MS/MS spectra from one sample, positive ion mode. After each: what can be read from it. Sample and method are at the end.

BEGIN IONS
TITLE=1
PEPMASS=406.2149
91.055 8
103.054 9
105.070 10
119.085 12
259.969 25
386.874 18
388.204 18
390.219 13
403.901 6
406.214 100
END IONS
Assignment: Precursor loses H2O to 388.204. Low-mass fragments fit 119.085 C9H11+, 105.070 C8H9+, 103.054 C8H7+. RT = 352 s

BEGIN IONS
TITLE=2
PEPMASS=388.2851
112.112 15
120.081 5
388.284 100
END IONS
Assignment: Best ion formula, uncertain: C24H38NO3+. A better scan would help confirm this. Confidence 0.88. RT = 361 s.
Peaks:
- 112.112: C7H14N+
- 120.081: C8H10N+
- 388.284: C24H38NO3+ (precursor)

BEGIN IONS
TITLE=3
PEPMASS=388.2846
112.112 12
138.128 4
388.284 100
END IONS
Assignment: Ion formula C24H38NO3+; adduct and structure open. A better scan would help confirm this. Confidence 0.95. RT = 363 s.
Peaks:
- 112.112: C7H14N+
- 138.128: C9H16N+
- 388.284: C24H38NO3+ (precursor)

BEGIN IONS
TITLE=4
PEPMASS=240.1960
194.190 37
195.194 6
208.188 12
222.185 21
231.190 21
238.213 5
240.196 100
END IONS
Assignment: Best ion formula, uncertain: C14H26NO2+. Confidence 0.66. RT = 369 s.
Peaks:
- 194.190: C13H24N+ (CH2O2 lost)
- 222.185: C14H24NO+ (H2O lost)
- 240.196: C14H26NO2+ (precursor)

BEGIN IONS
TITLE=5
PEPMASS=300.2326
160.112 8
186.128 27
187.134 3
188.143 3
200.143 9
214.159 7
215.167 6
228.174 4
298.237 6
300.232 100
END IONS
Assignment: Ranked ion formulas (unconfirmed): C20H30NO+ (score 0.64, explains 85%). The first would be C20H29NO as [M+H]+. If C20H30NO+: peaks explained: 228.174 C16H22N+, 214.159 C15H20N+, 200.143 C14H18N+, 188.143 C13H18N+, 186.128 C13H16N+, 160.112 C11H14N+. RT = 369 s

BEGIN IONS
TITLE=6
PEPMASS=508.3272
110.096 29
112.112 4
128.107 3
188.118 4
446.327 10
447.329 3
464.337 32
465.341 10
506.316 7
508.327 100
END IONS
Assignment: Precursor loses CO2 to 464.337. Low-mass fragments fit 128.107 C7H14NO+, 112.112 C7H14N+, 110.096 C7H12N+. RT = 392 s

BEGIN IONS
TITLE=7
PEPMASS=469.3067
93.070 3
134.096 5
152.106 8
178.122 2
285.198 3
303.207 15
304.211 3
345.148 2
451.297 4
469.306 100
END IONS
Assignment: Precursor loses H2O to 451.297. Low-mass fragments fit 134.096 C9H12N+, 93.070 C7H9+. RT = 395 s

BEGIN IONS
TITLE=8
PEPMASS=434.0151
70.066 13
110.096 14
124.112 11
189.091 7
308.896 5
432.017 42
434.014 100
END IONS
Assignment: Low-mass fragments fit 124.112 C8H14N+, 110.096 C7H12N+, 70.066 C4H8N+. Possible markers: 70.066 (proline immonium). RT = 399 s

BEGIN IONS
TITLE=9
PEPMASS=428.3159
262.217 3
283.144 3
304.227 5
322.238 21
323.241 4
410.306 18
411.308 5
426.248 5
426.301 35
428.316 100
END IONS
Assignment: Ion C27H42NO3+, likely [M+H]+ of C27H41NO3; structure open. RT = 400 s

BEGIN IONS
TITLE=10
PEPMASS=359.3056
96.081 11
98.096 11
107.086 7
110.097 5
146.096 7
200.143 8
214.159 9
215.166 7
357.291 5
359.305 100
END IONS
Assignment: Best ion formula, uncertain: C23H39N2O+. Confidence 0.65. RT = 409 s.
Peaks:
- 96.081: C6H10N+
- 98.096: C6H12N+
- 107.086: C8H11+
- 110.097: C7H12N+
- 146.096: C10H12N+
- 200.143: C14H18N+
- 214.159: C15H20N+
- 215.166: C15H21N+•
- 359.305: C23H39N2O+ (precursor)

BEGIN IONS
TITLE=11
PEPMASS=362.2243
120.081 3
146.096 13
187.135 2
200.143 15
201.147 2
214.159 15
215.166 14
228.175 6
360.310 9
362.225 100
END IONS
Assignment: Ranked ion formulas (unconfirmed): C21H33NO2P+ (score 0.43, explains 73%). Low-mass fragments fit 146.096 C10H12N+, 120.081 C8H10N+. Possible markers: 120.081 (phenylalanine immonium). RT = 412 s

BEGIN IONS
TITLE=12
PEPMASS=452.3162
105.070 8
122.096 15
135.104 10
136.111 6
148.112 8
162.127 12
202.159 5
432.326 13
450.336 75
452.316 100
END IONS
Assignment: Low-mass fragments fit 162.127 C11H16N+, 148.112 C10H14N+, 136.111 C9H14N+, 122.096 C8H12N+, 105.070 C8H9+. RT = 419 s

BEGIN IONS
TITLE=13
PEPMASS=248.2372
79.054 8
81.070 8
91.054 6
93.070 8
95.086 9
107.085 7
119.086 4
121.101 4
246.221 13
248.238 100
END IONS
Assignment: Ion formula C17H30N+; adduct and structure open. Confidence 1.00. RT = 424 s.
Peaks:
- 79.054: C6H7+
- 81.070: C6H9+
- 91.054: C7H7+
- 93.070: C7H9+
- 95.086: C7H11+
- 107.085: C8H11+
- 119.086: C9H11+
- 121.101: C9H13+
- 248.238: C17H30N+ (precursor)

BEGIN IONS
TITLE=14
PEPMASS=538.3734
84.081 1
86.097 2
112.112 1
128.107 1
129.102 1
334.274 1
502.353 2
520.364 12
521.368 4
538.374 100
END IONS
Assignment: Best ion formula, uncertain: C30H52NO7+. Confidence 0.65. RT = 426 s.
Peaks:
- 84.081: C5H10N+
- 86.097: C5H12N+
- 112.112: C7H14N+
- 128.107: C7H14NO+
- 334.274: C21H36NO2+
- 502.353: C30H48NO5+ (2 H2O lost)
- 520.364: C30H50NO6+ (H2O lost)
- 538.374: C30H52NO7+ (precursor)

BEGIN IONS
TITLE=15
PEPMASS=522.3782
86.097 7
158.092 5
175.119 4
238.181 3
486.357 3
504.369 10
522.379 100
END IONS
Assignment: Best ion formula, uncertain: C30H52NO6+. Confidence 0.52. RT = 441 s.
Peaks:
- 86.097: C5H12N+
- 486.357: C30H48NO4+ (2 H2O lost)
- 504.369: C30H50NO5+ (H2O lost)
- 522.379: C30H52NO6+ (precursor)

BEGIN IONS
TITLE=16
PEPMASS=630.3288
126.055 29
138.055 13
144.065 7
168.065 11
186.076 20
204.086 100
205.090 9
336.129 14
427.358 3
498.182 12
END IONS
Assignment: Low-mass fragments fit 168.065 C8H10NO3+, 144.065 C6H10NO3+, 138.055 C7H8NO2+, 126.055 C6H8NO2+. RT = 488 s

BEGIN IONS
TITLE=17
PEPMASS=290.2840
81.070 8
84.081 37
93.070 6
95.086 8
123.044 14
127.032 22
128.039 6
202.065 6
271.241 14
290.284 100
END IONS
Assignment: Best ion formula, uncertain: C20H36N+. Confidence 0.65. RT = 496 s.
Peaks:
- 81.070: C6H9+
- 84.081: C5H10N+
- 93.070: C7H9+
- 95.086: C7H11+
- 290.284: C20H36N+ (precursor)

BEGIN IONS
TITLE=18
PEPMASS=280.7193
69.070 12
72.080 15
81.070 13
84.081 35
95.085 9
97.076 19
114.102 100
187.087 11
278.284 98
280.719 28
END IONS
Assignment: Low-mass fragments fit 72.080 C4H10N+, 69.070 C5H9+. RT = 508 s

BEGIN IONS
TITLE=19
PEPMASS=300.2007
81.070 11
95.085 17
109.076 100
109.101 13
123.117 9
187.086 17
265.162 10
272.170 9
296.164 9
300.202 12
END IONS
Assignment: Low-mass fragments fit 123.117 C9H15+, 109.101 C8H13+, 95.085 C7H11+, 81.070 C6H9+. RT = 523 s

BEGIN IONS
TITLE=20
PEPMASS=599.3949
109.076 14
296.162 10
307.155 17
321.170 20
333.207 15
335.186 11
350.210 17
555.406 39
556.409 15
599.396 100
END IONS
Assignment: Best ion formula, uncertain: C36H55O7+. A better scan would help confirm this. RT = 524 s

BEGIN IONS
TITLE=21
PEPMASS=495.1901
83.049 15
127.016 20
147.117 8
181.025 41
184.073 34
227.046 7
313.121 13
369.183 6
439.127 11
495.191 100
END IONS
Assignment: Best ion formula, uncertain: C24H28N6O4P+. Another ion of the same compound would help confirm this. Confidence 0.73. RT = 529 s.
Peaks:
- 83.049: C5H7O+
- 147.117: C11H15+
- 227.046: C10H12O4P+
- 439.127: C20H20N6O4P+ (C4H8 lost)
- 495.191: C24H28N6O4P+ (precursor)

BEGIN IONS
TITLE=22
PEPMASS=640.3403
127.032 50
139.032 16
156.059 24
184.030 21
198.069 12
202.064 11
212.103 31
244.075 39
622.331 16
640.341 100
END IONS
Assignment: Ranked ion formulas (unconfirmed): C35H50N3O6S+ (score 0.46, explains 97%). Precursor loses H2O to 622.331. RT = 530 s

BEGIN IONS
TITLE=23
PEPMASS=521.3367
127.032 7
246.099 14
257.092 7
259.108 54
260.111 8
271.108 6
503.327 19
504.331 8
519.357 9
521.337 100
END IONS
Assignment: Best ion formula, uncertain: C32H45N2O4+. Confidence 0.51. RT = 533 s.
Peaks:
- 246.099: C13H14N2O3+•
- 257.092: C14H13N2O3+
- 259.108: C14H15N2O3+
- 271.108: C15H15N2O3+
- 503.327: C32H43N2O3+ (H2O lost)
- 521.337: C32H45N2O4+ (precursor)

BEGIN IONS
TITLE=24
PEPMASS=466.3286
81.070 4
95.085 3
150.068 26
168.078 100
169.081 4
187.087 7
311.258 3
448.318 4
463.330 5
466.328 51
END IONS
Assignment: Ion C23H49NO6P+, likely [M+H]+ of C23H48NO6P; structure open. Confidence 0.84. RT = 537 s.
Peaks:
- 168.078: C5H15NO3P+
- 448.318: C23H47NO5P+ (H2O lost)
- 466.328: C23H49NO6P+ (precursor)
Structure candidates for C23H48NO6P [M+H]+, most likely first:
- Stellettacholine b, CC(C)CCCCCCCCCC(C)C(=O)OCC(O)COP(=O)([O-])CC[N+](C)(C)C 24%
- CCCCCCCCCCCCCCC(=O)OCC(O)COP(=O)([O-])CC[N+](C)(C)C (in silico) 3%
- other 73%

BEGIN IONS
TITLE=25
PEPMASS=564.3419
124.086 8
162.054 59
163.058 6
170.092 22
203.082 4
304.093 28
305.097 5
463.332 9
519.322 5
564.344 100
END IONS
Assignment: Low-mass fragments fit 124.086 C6H10N3+. RT = 546 s

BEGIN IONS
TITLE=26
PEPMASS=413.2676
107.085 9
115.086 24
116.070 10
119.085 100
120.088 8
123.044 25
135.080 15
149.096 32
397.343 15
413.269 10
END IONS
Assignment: Ion C26H37O4+, likely [M+H]+ of C26H36O4; structure open. Confidence 0.70. RT = 551 s.
Peaks:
- 107.085: C8H11+
- 119.085: C9H11+
- 123.044: C7H7O2+
- 135.080: C9H11O+
- 149.096: C10H13O+
- 413.269: C26H37O4+ (precursor)
Structure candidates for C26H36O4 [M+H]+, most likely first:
- CC12CCC3C(C)(CCC4C5(C)CCCC43COC5O)C1Cc1cc(O)ccc1O2 29%
- CC12CCCC3(C(O)OC1)C2CCC1(C)C2Cc4cc(O)ccc4OC2(C)CCC13 7%
- strongylophorine-3, CC12CCC3C(C)(CCC4C(C)(C(=O)O)CCCC43C)C1Cc1cc(O)ccc1O2 3%
- CC12CCC3C(C)(CCC4C(C)(C(=O)O)CCCC43C)C1Cc1cccc(O)c1O2 3%
- other 58%

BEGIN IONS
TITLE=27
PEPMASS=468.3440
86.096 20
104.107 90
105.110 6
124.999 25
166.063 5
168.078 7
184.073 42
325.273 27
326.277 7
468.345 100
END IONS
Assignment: Likely the lipid LPC O-15:0 (C23H50NO6P, [M+H]+). Confidence 0.81. RT = 552 s.
Peaks:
- 86.096: C5H12N+
- 104.107: C5H14NO+
- 124.999: C2H6O4P+
- 166.063: C5H13NO3P+
- 168.078: C5H15NO3P+
- 184.073: C5H15NO4P+
- 325.273: C20H37O3+
- 468.345: C23H51NO6P+ (precursor)

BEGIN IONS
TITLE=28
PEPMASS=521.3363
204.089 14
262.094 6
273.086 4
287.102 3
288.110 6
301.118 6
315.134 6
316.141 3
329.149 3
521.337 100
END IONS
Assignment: Ranked ion formulas (unconfirmed): C32H45N2O4+ (score 0.52, explains 96%). If C32H45N2O4+: peaks explained: 329.149 C18H21N2O4+, 315.134 C17H19N2O4+, 301.118 C16H17N2O4+, 287.102 C15H15N2O4+, 273.086 C14H13N2O4+. RT = 578 s

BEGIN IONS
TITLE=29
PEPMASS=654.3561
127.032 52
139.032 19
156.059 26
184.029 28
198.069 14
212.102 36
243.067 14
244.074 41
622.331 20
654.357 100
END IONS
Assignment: Precursor loses CH4O to 622.331. RT = 597 s

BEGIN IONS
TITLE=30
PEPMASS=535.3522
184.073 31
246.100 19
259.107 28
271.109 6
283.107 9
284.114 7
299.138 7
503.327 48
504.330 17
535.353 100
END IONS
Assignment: Ranked ion formulas (unconfirmed): C33H47N2O4+ (score 0.30, explains 83%). Precursor loses CH4O to 503.327. RT = 606 s

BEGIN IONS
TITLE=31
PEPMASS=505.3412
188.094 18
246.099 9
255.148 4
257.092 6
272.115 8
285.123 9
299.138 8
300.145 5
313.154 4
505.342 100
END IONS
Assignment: Ranked ion formulas (unconfirmed): C32H45N2O3+ (score 0.51, explains 94%). The first would be C32H44N2O3 as [M+H]+. If C32H45N2O3+: fragment formulas: 313.154 C18H21N2O3+, 299.138 C17H19N2O3+, 285.123 C16H17N2O3+, 257.092 C14H13N2O3+, 255.148 C16H19N2O+. RT = 611 s

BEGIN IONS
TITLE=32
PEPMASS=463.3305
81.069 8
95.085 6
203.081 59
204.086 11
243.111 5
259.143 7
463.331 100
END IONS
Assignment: Ion C30H43N2O2+, likely [M+H]+ of C30H42N2O2; structure open. Confidence 0.84. RT = 623 s.
Peaks:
- 81.069: C6H9+
- 95.085: C7H11+
- 203.081: C11H11N2O2+
- 243.111: C14H15N2O2+
- 259.143: C15H19N2O2+
- 463.331: C30H43N2O2+ (precursor)

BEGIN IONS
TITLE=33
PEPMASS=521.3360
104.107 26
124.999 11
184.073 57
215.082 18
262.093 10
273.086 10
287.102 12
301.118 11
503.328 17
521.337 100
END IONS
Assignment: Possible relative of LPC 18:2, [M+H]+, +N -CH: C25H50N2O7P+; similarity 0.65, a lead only. Ranked ion formulas (unconfirmed): C32H45N2O4+ (score 0.89, explains 89%). If C32H45N2O4+: assigned ions: 503.328 C32H43N2O3+, 301.118 C16H17N2O4+, 287.102 C15H15N2O4+, 273.086 C14H13N2O4+, 215.082 C12H11N2O2+, 104.107 C5H14NO+. RT = 628 s

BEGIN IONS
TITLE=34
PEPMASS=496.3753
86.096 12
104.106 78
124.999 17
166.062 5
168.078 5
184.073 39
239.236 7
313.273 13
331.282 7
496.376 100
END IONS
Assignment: Likely the lipid LPC O-17:0 (C25H54NO6P, [M+H]+). Confidence 0.77. RT = 654 s.
Peaks:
- 86.096: C5H12N+
- 104.106: C5H14NO+
- 124.999: C2H6O4P+
- 166.062: C5H13NO3P+
- 168.078: C5H15NO3P+
- 184.073: C5H15NO4P+
- 239.236: C16H31O+
- 313.273: C19H37O3+
- 496.376: C25H55NO6P+ (precursor)

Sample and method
Organism or sample type: Ircinia (sponge)
Preparation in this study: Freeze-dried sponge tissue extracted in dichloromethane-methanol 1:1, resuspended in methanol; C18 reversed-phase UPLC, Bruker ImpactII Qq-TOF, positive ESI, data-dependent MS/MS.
Sample metadata: method: C18 reversed phase, positive ESI, Bruker ImpactII Qq-TOF; material: frozen sponge tissue; setting: Solomon Islands; extract: dichloromethane-methanol (1:1)
Project: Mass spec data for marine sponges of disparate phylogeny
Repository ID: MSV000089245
